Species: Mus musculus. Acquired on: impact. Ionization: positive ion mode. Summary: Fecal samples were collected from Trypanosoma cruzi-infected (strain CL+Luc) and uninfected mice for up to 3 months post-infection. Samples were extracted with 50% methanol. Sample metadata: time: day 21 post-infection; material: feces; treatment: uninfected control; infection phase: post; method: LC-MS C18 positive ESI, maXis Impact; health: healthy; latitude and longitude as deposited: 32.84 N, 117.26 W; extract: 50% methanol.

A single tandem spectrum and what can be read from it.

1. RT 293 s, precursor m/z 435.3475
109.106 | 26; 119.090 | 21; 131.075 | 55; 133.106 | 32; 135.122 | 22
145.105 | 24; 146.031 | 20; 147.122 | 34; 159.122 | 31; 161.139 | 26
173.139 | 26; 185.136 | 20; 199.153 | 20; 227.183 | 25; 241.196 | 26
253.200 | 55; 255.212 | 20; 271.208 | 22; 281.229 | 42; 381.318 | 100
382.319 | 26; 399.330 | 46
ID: Likely 5beta-Bufol, CC(CCCC(C)(O)CO)C1CCC2C3C(O)CC4CC(O)CCC4(C)C3CC(O)C12C or a close isomer (C27H48O5, [M+H-H2O]+). Some main peaks are unassigned, so the spectrum may be mixed.
